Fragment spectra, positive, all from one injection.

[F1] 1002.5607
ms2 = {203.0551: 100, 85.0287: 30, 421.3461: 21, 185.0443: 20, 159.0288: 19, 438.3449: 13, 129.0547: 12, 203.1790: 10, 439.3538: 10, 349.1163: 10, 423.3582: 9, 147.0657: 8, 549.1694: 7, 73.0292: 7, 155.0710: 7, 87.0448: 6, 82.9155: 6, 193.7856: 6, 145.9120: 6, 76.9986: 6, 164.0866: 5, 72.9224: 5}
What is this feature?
Best ion formula, uncertain: C50H84NO19+. Another ion of the same compound would help confirm this. (p = 0.61). Retention 413 s.
Peaks:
m/z 73.0292 C3H5O2+
m/z 85.0287 C4H5O2+
m/z 87.0448 C4H7O2+
m/z 129.0547 C6H9O3+
m/z 147.0657 C6H11O4+
m/z 155.0710 C8H11O3+
m/z 159.0288 C6H7O5+
m/z 185.0443 C8H9O5+
m/z 203.0551 C8H11O6+
m/z 203.1790 C15H23+
m/z 421.3461 C30H45O+
m/z 438.3449 C22H48NO7+

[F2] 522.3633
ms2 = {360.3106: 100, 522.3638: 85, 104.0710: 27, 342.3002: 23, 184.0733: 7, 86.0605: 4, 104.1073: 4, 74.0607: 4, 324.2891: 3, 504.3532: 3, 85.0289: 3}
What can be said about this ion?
Ion C26H52NO9+, likely [M+H]+ of C26H51NO9; structure open. Likely class: Fatty Acyls. (p = 0.71). Retention 406 s.
Peaks:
m/z 86.0605 C4H8NO+
m/z 104.0710 C4H10NO2+
m/z 342.3002 C20H40NO3+ (C6H12O6 lost)
m/z 360.3106 C20H42NO4+ (C6H10O5 lost)
m/z 522.3638 C26H52NO9+ (precursor)

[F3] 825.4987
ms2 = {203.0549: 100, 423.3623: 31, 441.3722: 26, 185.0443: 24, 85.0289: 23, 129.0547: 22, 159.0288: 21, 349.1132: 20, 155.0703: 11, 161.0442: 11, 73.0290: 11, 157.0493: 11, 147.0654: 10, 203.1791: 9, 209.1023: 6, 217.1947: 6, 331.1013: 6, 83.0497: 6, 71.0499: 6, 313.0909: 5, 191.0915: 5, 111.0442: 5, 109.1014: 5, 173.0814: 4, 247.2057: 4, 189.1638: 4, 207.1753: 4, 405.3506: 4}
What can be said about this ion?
Best ion formula, uncertain: C44H73O14+. (p = 0.61). Retention 414 s.
Peaks:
m/z 71.0499 C4H7O+
m/z 73.0290 C3H5O2+
m/z 83.0497 C5H7O+
m/z 85.0289 C4H5O2+
m/z 109.1014 C8H13+
m/z 111.0442 C6H7O2+
m/z 129.0547 C6H9O3+
m/z 147.0654 C6H11O4+
m/z 155.0703 C8H11O3+
m/z 157.0493 C7H9O4+
m/z 159.0288 C6H7O5+
m/z 161.0442 C6H9O5+
m/z 173.0814 C8H13O4+
m/z 185.0443 C8H9O5+
m/z 191.0915 C8H15O5+
m/z 203.0549 C8H11O6+
m/z 203.1791 C15H23+
m/z 209.1023 C8H17O6+
m/z 217.1947 C16H25+
m/z 247.2057 C17H27O+
m/z 313.0909 C14H17O8+
m/z 331.1013 C14H19O9+
m/z 349.1132 C14H21O10+
m/z 423.3623 C30H47O+
m/z 441.3722 C30H49O2+

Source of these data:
Sample origin: Arachis hypogaea
Acquired on: Orbitrap Fusion
Setting: botanical garden, adult live plants
Project: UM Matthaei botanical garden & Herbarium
